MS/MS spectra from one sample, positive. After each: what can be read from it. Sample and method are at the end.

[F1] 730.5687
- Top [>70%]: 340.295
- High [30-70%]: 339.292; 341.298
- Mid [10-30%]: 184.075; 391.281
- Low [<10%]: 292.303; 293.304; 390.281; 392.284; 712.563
Best ion formula, uncertain: C41H79NO7P+. The selected precursor is its M+2 isotope peak. Eluted at 1321 s.

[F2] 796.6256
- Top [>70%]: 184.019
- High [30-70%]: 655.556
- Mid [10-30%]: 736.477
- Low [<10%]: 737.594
Best ion formula, uncertain: C46H87NO7P+. Much of the strong signal is not assigned to this ion. Eluted at 1322 s.

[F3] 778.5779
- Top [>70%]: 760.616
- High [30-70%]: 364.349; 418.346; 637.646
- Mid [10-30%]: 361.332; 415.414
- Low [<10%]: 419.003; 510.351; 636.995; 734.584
The ion is C45H81NO7P+. A better scan would help confirm this. Much of the strong signal is not assigned to this ion. Eluted at 1324 s.

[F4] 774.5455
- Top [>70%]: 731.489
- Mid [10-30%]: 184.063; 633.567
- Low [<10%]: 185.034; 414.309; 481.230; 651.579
Probably PE O-38:5, C43H78NO7P, as [M+Na]+. A better scan would help confirm this. Eluted at 1326 s.
Peaks:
- m/z 731.489 C40H71NNaO7P+•

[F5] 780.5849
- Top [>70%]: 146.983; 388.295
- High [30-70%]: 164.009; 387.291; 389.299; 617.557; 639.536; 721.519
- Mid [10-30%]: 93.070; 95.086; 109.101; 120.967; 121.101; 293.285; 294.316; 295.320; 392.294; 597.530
Low-mass fragments fit 95.086 C7H11+, 93.070 C7H9+. Eluted at 1327 s.

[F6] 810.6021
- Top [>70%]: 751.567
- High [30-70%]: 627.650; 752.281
The ion is C44H86NNaO8P+. A better scan would help confirm this. Eluted at 1331 s.

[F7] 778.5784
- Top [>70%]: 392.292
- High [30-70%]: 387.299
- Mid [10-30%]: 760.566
The ion is C45H81NO7P+. Eluted at 1332 s.

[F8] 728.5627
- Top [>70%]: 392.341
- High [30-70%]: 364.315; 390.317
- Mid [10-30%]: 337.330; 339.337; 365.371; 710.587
Best ion formula, uncertain: C41H79NO7P+. A better scan would help confirm this. Eluted at 1336 s.

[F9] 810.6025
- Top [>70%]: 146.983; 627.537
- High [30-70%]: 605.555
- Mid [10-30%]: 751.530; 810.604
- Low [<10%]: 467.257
The ion is C44H86NNaO8P+. A better scan would help confirm this. Eluted at 1339 s.
Peaks:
- m/z 146.983 C2H5NaO4P+
- m/z 467.257 C23H41NaO6P+
- m/z 605.555 C39H73O4+
- m/z 751.530 C41H77NaO8P+ loss of C3H9N
- m/z 810.604 precursor

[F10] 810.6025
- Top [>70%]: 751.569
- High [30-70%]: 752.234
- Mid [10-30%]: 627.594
The ion is C44H86NNaO8P+. A better scan would help confirm this. Eluted at 1339 s.
Peaks:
- m/z 751.569 C44H80O7P+ loss of H6NNaO

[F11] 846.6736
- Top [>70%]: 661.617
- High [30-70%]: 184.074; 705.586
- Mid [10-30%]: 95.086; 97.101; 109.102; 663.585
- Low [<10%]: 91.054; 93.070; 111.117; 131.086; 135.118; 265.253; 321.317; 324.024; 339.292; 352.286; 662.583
Low-mass fragments fit 135.118 C10H15+, 131.086 C10H11+, 109.102 C8H13+, 95.086 C7H11+, 93.070 C7H9+. Eluted at 1342 s.

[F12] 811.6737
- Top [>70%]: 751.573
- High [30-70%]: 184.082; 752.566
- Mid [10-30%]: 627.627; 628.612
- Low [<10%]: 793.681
Best ion formula, uncertain: C47H92N2O6P+. A better scan would help confirm this. Much of the strong signal is not assigned to this ion. Eluted at 1348 s.

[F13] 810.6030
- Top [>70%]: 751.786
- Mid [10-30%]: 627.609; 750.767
Best ion formula, uncertain: C44H86NNaO8P+. A better scan would help confirm this. Much of the strong signal is not assigned to this ion. Eluted at 1348 s.

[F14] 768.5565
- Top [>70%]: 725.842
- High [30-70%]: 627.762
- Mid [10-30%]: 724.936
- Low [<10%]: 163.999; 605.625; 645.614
The ion is C41H80NNaO8P+. A better scan would help confirm this. Much of the strong signal is not assigned to this ion. Eluted at 1350 s.

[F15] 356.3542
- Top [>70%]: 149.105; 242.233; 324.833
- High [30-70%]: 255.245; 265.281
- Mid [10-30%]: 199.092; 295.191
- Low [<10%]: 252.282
Best ion formula, uncertain: C22H46NO2+. Much of the strong signal is not assigned to this ion. Eluted at 1358 s.

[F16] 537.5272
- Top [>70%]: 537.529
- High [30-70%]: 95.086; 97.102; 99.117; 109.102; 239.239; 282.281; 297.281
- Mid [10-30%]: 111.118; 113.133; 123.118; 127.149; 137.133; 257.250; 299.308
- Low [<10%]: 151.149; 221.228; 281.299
Low-mass fragments fit 151.149 C11H19+, 137.133 C10H17+, 127.149 C9H19+, 123.118 C9H15+, 113.133 C8H17+, 111.118 C8H15+, 109.102 C8H13+, 99.117 C7H15+, 97.102 C7H13+, 95.086 C7H11+. Eluted at 1361 s.

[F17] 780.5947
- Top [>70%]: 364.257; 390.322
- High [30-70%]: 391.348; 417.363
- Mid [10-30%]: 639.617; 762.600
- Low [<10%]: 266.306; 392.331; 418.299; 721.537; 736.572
Best ion formula, uncertain: C45H83NO7P+. Eluted at 1363 s.

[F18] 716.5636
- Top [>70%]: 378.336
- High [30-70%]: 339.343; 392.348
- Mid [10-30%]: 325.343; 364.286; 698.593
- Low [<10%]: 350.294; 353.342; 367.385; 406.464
Best ion formula, uncertain: C40H79NO7P+. A better scan would help confirm this. Much of the strong signal is not assigned to this ion. Eluted at 1366 s.

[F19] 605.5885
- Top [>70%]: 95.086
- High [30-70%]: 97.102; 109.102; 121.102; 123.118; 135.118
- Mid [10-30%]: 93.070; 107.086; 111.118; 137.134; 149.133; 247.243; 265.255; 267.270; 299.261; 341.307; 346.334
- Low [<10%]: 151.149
Reads as inorganic or metal-containing ion. A better scan would help confirm this. Eluted at 1369 s.

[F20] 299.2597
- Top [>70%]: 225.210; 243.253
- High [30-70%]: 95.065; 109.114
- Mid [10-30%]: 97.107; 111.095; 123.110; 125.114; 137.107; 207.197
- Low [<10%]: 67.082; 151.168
The ion is C18H35O3+. A better scan would help confirm this. Much of the strong signal is not assigned to this ion. Eluted at 1373 s.

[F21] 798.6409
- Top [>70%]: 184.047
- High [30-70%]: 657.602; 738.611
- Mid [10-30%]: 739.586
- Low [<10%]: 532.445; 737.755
Best ion formula, uncertain: C46H89NO7P+. A better scan would help confirm this. Eluted at 1373 s.

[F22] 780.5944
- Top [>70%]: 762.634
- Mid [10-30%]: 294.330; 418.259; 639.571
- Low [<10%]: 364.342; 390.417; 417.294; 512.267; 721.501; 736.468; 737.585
Best ion formula, uncertain: C45H83NO7P+. Much of the strong signal is not assigned to this ion. Eluted at 1375 s.

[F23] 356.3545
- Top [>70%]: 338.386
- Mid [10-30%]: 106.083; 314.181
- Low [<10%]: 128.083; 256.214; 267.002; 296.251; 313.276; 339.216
Best ion formula, uncertain: C22H46NO2+. Much of the strong signal is not assigned to this ion. Eluted at 1377 s.

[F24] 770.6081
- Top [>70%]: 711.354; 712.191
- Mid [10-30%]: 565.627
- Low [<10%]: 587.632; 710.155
The ion is C42H86NNaO7P+. A better scan would help confirm this. Much of the strong signal is not assigned to this ion. Eluted at 1378 s.

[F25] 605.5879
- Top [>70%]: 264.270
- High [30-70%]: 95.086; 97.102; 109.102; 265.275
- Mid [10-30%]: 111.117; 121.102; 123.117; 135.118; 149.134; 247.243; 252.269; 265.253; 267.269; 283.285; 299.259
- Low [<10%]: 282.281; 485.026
Low-mass fragments fit 149.134 C11H17+, 135.118 C10H15+, 123.117 C9H15+, 121.102 C9H13+, 111.117 C8H15+, 109.102 C8H13+, 97.102 C7H13+, 95.086 C7H11+. Eluted at 1379 s.

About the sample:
Species: Homo sapiens
MS platform: LTQ Orbitrap Velos
Material: cells
Strain: HEK293T
Time: 48 h
Treatment: GFP plasmid
Data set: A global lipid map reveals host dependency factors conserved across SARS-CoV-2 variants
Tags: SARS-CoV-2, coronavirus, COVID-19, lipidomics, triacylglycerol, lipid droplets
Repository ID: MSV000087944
